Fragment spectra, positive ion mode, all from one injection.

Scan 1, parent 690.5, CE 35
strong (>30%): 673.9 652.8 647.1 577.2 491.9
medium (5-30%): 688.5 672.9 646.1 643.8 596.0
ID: Likely inorganic or metal-containing ion. The spectrum may be mixed. tR 37.8 min.

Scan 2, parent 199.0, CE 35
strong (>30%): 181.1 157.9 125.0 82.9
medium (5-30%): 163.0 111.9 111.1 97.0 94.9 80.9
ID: Likely inorganic or metal-containing ion. tR 38.4 min.

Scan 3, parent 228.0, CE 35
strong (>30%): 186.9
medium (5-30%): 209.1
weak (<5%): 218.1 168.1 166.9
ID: Likely inorganic or metal-containing ion. tR 38.3 min.

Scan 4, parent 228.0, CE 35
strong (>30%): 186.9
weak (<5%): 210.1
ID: Likely inorganic or metal-containing ion. tR 37.9 min.

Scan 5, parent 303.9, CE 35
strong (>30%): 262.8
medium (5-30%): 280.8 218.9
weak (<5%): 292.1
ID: Likely inorganic or metal-containing ion. tR 38.2 min.

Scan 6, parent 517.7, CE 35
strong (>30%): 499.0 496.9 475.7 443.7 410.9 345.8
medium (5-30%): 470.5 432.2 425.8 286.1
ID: Likely inorganic or metal-containing ion. The spectrum may be mixed. tR 38.3 min.

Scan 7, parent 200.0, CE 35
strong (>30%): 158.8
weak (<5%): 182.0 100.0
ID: Likely inorganic or metal-containing ion. tR 38.2 min.

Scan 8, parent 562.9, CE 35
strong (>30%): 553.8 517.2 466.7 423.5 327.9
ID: Likely inorganic or metal-containing ion. tR 37.8 min.

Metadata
Acquired on: LTQ-FT (Thermo Fisher Scientific)
Sample metadata: blank injection
Title: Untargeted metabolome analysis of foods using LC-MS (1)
